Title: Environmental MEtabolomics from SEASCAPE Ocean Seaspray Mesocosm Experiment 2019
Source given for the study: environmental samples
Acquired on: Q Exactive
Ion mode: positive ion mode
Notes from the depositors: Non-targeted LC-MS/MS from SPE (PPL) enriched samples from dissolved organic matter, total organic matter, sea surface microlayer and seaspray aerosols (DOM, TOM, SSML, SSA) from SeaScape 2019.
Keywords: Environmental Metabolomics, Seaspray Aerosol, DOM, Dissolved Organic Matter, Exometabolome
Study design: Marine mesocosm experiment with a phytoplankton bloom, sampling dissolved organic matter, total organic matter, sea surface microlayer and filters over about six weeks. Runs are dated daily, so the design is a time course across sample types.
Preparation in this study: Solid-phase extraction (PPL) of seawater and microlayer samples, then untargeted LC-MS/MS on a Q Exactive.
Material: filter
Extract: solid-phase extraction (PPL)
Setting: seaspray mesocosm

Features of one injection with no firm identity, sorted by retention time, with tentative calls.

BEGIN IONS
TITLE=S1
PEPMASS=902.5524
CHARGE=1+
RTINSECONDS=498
87.044 250 C4H7O2+
89.059 999 C4H9O2+
99.044 62 C5H7O2+
101.060 66 C5H9O2+
131.070 77 C6H11O3+
133.086 726 C6H13O3+
145.085 73 C7H13O3+
177.112 91 C8H17O4+
208.862 64
431.420 44
END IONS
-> Best ion formula, uncertain: C39H84NO21+. Confidence 0.61.

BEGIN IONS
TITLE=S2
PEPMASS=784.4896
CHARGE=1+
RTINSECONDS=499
87.044 205 C4H7O2+
89.059 999 C4H9O2+ (*CCOCCO)
107.070 93 C4H11O3+ (*OCCOCCO)
131.070 36
133.086 541 C6H13O3+ (*CCOCCOCCO)
177.112 52 C8H17O4+ (*CCOCCOCCOCCO)
END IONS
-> [M+NH4]+ of C34H70O18, probably HO-PEG17-OH, OCCOCCOCCOCCOCCOCCOCCOCCOCCOCCOCCOCCOCCOCCOCCOCCOCCO. Confidence 0.86.
Ranked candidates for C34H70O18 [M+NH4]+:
HO-PEG17-OH, OCCOCCOCCOCCOCCOCCOCCOCCOCCOCCOCCOCCOCCOCCOCCOCCOCCO: 86%
other: 14%

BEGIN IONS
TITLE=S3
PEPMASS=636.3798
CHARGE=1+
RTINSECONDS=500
59.049 94 C3H7O+
87.044 66 C4H7O2+
89.060 312 C4H9O2+ (*CCOCCO)
103.039 31
117.055 999 C5H9O3+
133.086 154 C6H13O3+ (*CCOCCOCCO)
161.081 43 C7H13O4+
END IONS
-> [M+NH4]+ of C27H54O15, probably COC(=O)COCCOCCOCCOCCOCCOCCOCCOCCOCCOCCOCCOCCO. Confidence 0.74.
Ranked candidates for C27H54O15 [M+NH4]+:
COC(=O)COCCOCCOCCOCCOCCOCCOCCOCCOCCOCCOCCOCCO: 74%
O=C(O)CCOCCOCCOCCOCCOCCOCCOCCOCCOCCOCCOCCOCCO: 6%
other: 20%

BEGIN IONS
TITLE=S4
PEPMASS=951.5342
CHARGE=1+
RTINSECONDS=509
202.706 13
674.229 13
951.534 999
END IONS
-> Best ion formula, uncertain: C41H84NaO22+. This ion alone may not settle the call.

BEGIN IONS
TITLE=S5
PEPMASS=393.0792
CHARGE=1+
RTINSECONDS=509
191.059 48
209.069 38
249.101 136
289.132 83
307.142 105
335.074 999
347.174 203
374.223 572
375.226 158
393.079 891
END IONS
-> Best ion formula, uncertain: C16H18NaO10+. This ion alone may not settle the call.

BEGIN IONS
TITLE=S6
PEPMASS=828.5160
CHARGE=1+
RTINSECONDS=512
87.044 201 C4H7O2+
89.059 999 C4H9O2+
107.070 50 C4H11O3+
131.070 42 C6H11O3+
133.086 528 C6H13O3+
135.081 30
177.112 55 C8H17O4+
END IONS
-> [M+NH4]+ of C36H74O19; best candidate, uncertain: OCCOCCOCCOCCOCCOCCOCCOCCOCCOCCOCCOCCOCCOCCOCCOCCOCCOCCO. Confidence 0.70.
Ranked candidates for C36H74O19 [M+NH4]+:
OCCOCCOCCOCCOCCOCCOCCOCCOCCOCCOCCOCCOCCOCCOCCOCCOCCOCCO: 70%
other: 30%

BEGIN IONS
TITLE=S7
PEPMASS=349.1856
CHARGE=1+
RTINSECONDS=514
59.049 999 C3H7O+
99.007 500 C4H3O3+
117.018 168 C4H5O4+
117.091 275 C6H13O2+
157.049 582 C7H9O4+
349.189 54 precursor
END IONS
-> C16H29O8+; most likely C16H28O8 as [M+H]+. No structure assigned. Confidence 0.90.

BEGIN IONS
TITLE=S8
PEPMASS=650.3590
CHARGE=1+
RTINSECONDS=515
59.049 103 C3H7O+
87.044 74 C4H7O2+
89.060 85 C4H9O2+
103.039 543 C4H7O3+
103.075 33
117.055 999 C5H9O3+ (*CCOCC(=O)OC)
118.058 38
133.086 62 C6H13O3+
147.065 33
161.081 48 C7H13O4+ (*CCOCCOCC(=O)OC)
END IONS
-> [M+NH4]+ of C27H52O16, probably COC(=O)COCCOCCOCCOCCOCCOCCOCCOCCOCCOCCOCCOCC(=O)O. Confidence 0.71.
Ranked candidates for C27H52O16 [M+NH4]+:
COC(=O)COCCOCCOCCOCCOCCOCCOCCOCCOCCOCCOCCOCC(=O)O: 71%
other: 29%

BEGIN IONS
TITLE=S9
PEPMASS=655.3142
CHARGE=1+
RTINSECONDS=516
206.118 15
345.153 15
553.283 15
597.309 450 C25H50NaO14+
598.312 117
655.314 999 precursor
END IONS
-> C27H52NaO16+; most likely C27H52O16 as [M+Na]+. No structure assigned. This ion alone may not settle the call. Confidence 0.89.

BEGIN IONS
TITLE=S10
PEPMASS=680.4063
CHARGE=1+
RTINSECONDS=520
59.049 112 C3H7O+
87.044 62 C4H7O2+
89.060 350 C4H9O2+
103.039 50 C4H7O3+
117.055 999 C5H9O3+
118.058 35
133.086 164 C6H13O3+
161.081 44 C7H13O4+
END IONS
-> [M+NH4]+ of C29H58O16; best candidate, uncertain: COC(=O)COCCOCCOCCOCCOCCOCCOCCOCCOCCOCCOCCOCCOCCO. Likely class: Carboxylic acids and derivatives. Confidence 0.68.
Ranked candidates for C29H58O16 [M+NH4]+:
COC(=O)COCCOCCOCCOCCOCCOCCOCCOCCOCCOCCOCCOCCOCCO: 68%
O=C(O)CCOCCOCCOCCOCCOCCOCCOCCOCCOCCOCCOCCOCCOCCO: 3%
other: 29%

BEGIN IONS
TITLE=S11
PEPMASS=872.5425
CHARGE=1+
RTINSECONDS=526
87.044 220 C4H7O2+
89.060 999 C4H9O2+ (*CCOCCO)
96.071 40
107.071 63 C4H11O3+ (*OCCOCCO)
120.093 39
133.086 510 C6H13O3+ (*CCOCCOCCO)
135.080 41 C9H11O+
149.150 43
177.113 67
342.156 44
428.467 41
488.682 43
584.680 40
648.984 40
END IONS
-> [M+NH4]+ of C38H78O20, probably OCCOCCOCCOCCOCCOCCOCCOCCOCCOCCOCCOCCOCCOCCOCCOCCOCCOCCOCCO. Confidence 0.70.
Ranked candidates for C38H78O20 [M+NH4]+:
OCCOCCOCCOCCOCCOCCOCCOCCOCCOCCOCCOCCOCCOCCOCCOCCOCCOCCOCCO: 70%
other: 30%

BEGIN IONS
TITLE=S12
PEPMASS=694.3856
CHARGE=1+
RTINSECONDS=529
59.049 121 C3H7O+
87.044 75 C4H7O2+
89.060 90 C4H9O2+
103.039 555 C4H7O3+
103.075 33
117.055 999 C5H9O3+
118.058 38
131.070 32
133.086 65 C6H13O3+
147.065 31
161.081 44 C7H13O4+
END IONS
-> [M+NH4]+ of C29H56O17; best candidate, uncertain: COC(=O)COCCOCCOCCOCCOCCOCCOCCOCCOCCOCCOCCOCCOCC(=O)O. Likely class: Carboxylic acids and derivatives. Confidence 0.62.
Ranked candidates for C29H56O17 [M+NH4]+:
COC(=O)COCCOCCOCCOCCOCCOCCOCCOCCOCCOCCOCCOCCOCC(=O)O: 62%
other: 38%

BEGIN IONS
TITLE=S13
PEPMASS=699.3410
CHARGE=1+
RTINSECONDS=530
237.804 13
345.149 16 C23H21O3+
597.306 17
641.335 390 C27H54NaO15+
642.339 135
699.341 999 precursor
END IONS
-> C29H56NaO17+; most likely C29H56O17 as [M+Na]+. No structure assigned. Likely class: Carboxylic acids and derivatives. Confidence 0.80.
Ranked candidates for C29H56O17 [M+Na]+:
COC(=O)COCCOCCOCCOCCOCCOCCOCCOCCOCCOCCOCCOCCOCC(=O)O: 45%
other: 55%

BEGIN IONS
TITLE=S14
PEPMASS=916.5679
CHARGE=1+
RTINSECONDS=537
87.044 238 C4H7O2+
89.059 999 C4H9O2+ (*CCOCCO)
117.090 39
131.070 59 C6H11O3+
133.086 540 C6H13O3+ (*CCOCCOCCO)
177.111 48
END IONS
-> [M+NH4]+ of C40H82O21, probably OCCOCCOCCOCCOCCOCCOCCOCCOCCOCCOCCOCCOCCOCCOCCOCCOCCOCCOCCOCCO. Confidence 0.77.
Ranked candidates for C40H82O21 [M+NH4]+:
OCCOCCOCCOCCOCCOCCOCCOCCOCCOCCOCCOCCOCCOCCOCCOCCOCCOCCOCCOCCO: 77%
other: 23%

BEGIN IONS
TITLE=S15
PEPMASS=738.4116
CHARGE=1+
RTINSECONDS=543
59.049 124 C3H7O+
87.044 84 C4H7O2+
89.060 108 C4H9O2+
103.039 545 C4H7O3+
117.055 999 C5H9O3+
118.058 35
131.070 30
133.086 62 C6H13O3+
147.065 36
161.081 44 C7H13O4+
END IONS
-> [M+NH4]+ of C31H60O18; best candidate, uncertain: COC(=O)COCCOCCOCCOCCOCCOCCOCCOCCOCCOCCOCCOCCOCCOCC(=O)O. Likely class: Carboxylic acids and derivatives. Confidence 0.54.
Ranked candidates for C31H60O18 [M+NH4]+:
COC(=O)COCCOCCOCCOCCOCCOCCOCCOCCOCCOCCOCCOCCOCCOCC(=O)O: 54%
other: 46%

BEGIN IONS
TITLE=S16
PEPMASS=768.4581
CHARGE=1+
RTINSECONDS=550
59.049 107 C3H7O+
87.044 74 C4H7O2+
89.059 306 C4H9O2+
103.039 44 C4H7O3+
117.054 999 C5H9O3+
118.058 54
133.086 145 C6H13O3+
161.081 52 C7H13O4+
END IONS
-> [M+NH4]+ of C33H66O18; best candidate, uncertain: COC(=O)COCCOCCOCCOCCOCCOCCOCCOCCOCCOCCOCCOCCOCCOCCOCCO. Confidence 0.52.
Ranked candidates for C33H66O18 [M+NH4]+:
COC(=O)COCCOCCOCCOCCOCCOCCOCCOCCOCCOCCOCCOCCOCCOCCOCCO: 52%
O=C(O)CCOCCOCCOCCOCCOCCOCCOCCOCCOCCOCCOCCOCCOCCOCCOCCO: 9%
other: 39%

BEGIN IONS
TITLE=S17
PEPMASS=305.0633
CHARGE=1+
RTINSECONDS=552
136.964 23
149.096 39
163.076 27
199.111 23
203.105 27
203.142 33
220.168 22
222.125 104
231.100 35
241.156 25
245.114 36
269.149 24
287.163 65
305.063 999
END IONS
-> The ion is C13H14NaO7+. This ion alone may not settle the call.

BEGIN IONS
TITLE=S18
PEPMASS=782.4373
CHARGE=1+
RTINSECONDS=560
59.049 88 C3H7O+
62.055 40
87.044 113 C4H7O2+
89.060 85 C4H9O2+
103.039 548 C4H7O3+
117.054 999 C5H9O3+
133.086 45 C6H13O3+
138.002 47
161.081 83 C7H13O4+
303.314 39
317.879 47
356.024 42 C13H10NO11+
682.976 39
715.029 43
END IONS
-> [M+NH4]+ of C33H64O19; best candidate, uncertain: COC(=O)COCCOCCOCCOCCOCCOCCOCCOCCOCCOCCOCCOCCOCCOCCOCC(=O)O. Confidence 0.63.
Ranked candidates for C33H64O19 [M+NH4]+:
COC(=O)COCCOCCOCCOCCOCCOCCOCCOCCOCCOCCOCCOCCOCCOCCOCC(=O)O: 63%
other: 37%

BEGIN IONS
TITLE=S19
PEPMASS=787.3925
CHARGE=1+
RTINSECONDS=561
301.122 15 C21H17O2+
345.151 12
389.178 17 C16H30NaO9+
433.202 12
729.386 332 C31H62NaO17+
730.392 130
731.386 19
787.392 999 precursor
END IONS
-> [M+Na]+ of C33H64O19; best candidate, uncertain: COC(=O)COCCOCCOCCOCCOCCOCCOCCOCCOCCOCCOCCOCCOCCOCCOCC(=O)O. This ion alone may not settle the call. Confidence 0.60.

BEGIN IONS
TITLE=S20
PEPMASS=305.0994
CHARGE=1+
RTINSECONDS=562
107.035 23 C3H7O4+
107.085 26 C8H11+
109.064 17 C7H9O+
141.008 17
151.075 34 C9H11O2+
161.096 27 C11H13O+
171.006 17
175.076 17 C11H11O2+
189.127 31
217.122 18
247.133 26
287.162 31
287.262 18
305.100 999 precursor
END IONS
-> Best ion formula, uncertain: C14H18NaO6+. This scan alone may not settle the call. Confidence 0.87.

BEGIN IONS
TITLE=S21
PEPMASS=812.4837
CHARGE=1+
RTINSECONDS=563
87.044 70 C4H7O2+
89.059 280 C4H9O2+
103.039 33
117.054 999 C5H9O3+
118.058 51
133.086 140 C6H13O3+
161.081 42 C7H13O4+
END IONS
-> [M+NH4]+ of C35H70O19; best candidate, uncertain: COC(=O)COCCOCCOCCOCCOCCOCCOCCOCCOCCOCCOCCOCCOCCOCCOCCOCCO. Confidence 0.64.
Ranked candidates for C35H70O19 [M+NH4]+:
COC(=O)COCCOCCOCCOCCOCCOCCOCCOCCOCCOCCOCCOCCOCCOCCOCCOCCO: 64%
O=C(O)CCOCCOCCOCCOCCOCCOCCOCCOCCOCCOCCOCCOCCOCCOCCOCCOCCO: 4%
other: 32%

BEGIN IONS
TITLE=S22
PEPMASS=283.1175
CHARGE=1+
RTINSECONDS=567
59.049 155 C3H7O+
76.977 59
89.059 68 C4H9O2+
123.145 74
147.079 122
149.023 999 C8H5O3+
155.085 73 C12H11+
167.175 72
188.877 59
195.117 127
207.065 309 C11H11O4+
209.096 60
213.127 59
255.138 74
END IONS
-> C14H19O6+; most likely C14H18O6 as [M+H]+. No structure assigned. This scan alone may not settle the call. Confidence 0.81.
Ranked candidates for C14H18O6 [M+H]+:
Bis(2-methoxyethyl) phthalate, COCCOC(=O)c1ccccc1C(=O)OCCOC: 13%
bis(3-hydroxypropyl) benzene-1,4-dicarboxylate, O=C(OCCCO)c1ccc(C(=O)OCCCO)cc1: 5%
bis(2-hydroxypropyl) benzene-1,2-dicarboxylate, CC(O)COC(=O)c1ccccc1C(=O)OCC(C)O: 3%
bis(3-hydroxypropyl) benzene-1,3-dicarboxylate, O=C(OCCCO)c1cccc(C(=O)OCCCO)c1: 3%
other: 76%

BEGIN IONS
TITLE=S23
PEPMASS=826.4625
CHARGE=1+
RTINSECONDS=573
87.044 93 C4H7O2+
89.059 104 C4H9O2+
103.039 577 C4H7O3+
117.054 999 C5H9O3+
118.058 44
131.070 32
133.086 64 C6H13O3+
147.065 33
161.080 41 C7H13O4+
END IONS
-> [M+NH4]+ of C35H68O20; best candidate, uncertain: COC(=O)COCCOCCOCCOCCOCCOCCOCCOCCOCCOCCOCCOCCOCCOCCOCCOCC(=O)O. Likely class: Carboxylic acids and derivatives. Confidence 0.52.
Ranked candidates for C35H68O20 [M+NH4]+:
COC(=O)COCCOCCOCCOCCOCCOCCOCCOCCOCCOCCOCCOCCOCCOCCOCCOCC(=O)O: 52%
other: 48%

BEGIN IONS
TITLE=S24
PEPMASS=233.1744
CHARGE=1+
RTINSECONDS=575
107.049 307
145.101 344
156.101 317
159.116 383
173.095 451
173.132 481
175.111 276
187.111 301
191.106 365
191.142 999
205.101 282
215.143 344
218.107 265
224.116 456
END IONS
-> Unknown.

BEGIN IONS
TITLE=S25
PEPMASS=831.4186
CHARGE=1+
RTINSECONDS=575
65.024 14
70.073 15
79.058 14
118.026 14
139.879 13
297.719 14
389.176 23
433.208 15
450.377 15
486.763 14
773.413 312 C33H66NaO18+
774.415 112
784.160 13
831.418 999 precursor
END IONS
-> C35H68NaO20+; most likely C35H68O20 as [M+Na]+. No structure assigned. Likely class: Carboxylic acids and derivatives. This ion alone may not settle the call. Confidence 0.80.

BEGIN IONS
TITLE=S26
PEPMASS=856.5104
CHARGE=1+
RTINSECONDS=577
87.044 129 C4H7O2+
89.059 352 C4H9O2+
103.038 58 C4H7O3+
117.054 999 C5H9O3+
133.086 205 C6H13O3+
END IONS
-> [M+NH4]+ of C37H74O20; best candidate, uncertain: COC(=O)COCCOCCOCCOCCOCCOCCOCCOCCOCCOCCOCCOCCOCCOCCOCCOCCOCCO. Confidence 0.50.
Ranked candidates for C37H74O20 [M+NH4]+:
COC(=O)COCCOCCOCCOCCOCCOCCOCCOCCOCCOCCOCCOCCOCCOCCOCCOCCOCCO: 50%
O=C(O)CCOCCOCCOCCOCCOCCOCCOCCOCCOCCOCCOCCOCCOCCOCCOCCOCCOCCO: 7%
other: 43%

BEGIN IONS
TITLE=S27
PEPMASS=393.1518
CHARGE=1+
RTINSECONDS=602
107.085 8 C8H11+
143.034 6 C6H7O4+
144.102 6
149.023 55 C8H5O3+
150.026 7
172.097 9
189.054 9 C11H9O3+
189.124 14 C11H18NaO+
193.049 100 C10H9O4+
277.067 24 C12H14NaO6+
305.100 9 C14H18NaO6+
393.153 999 precursor
END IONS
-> Best ion formula, uncertain: C18H26NaO8+. Confidence 0.51.

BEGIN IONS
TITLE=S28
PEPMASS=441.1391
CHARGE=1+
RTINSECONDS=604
143.034 149 C6H7O4+
149.023 354 C8H5O3+
193.050 999 C10H9O4+
194.053 80
255.086 75 C12H15O6+
281.102 359 C14H17O6+
282.105 40
335.076 53 C16H15O8+
379.102 230 C18H19O9+
380.106 32
END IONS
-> C20H25O11+; most likely C20H24O11 as [M+H]+. No structure assigned. Confidence 0.89.

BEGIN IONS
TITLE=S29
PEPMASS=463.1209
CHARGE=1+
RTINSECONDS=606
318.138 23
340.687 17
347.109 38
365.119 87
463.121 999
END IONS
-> Best ion formula, uncertain: C20H24NaO11+.
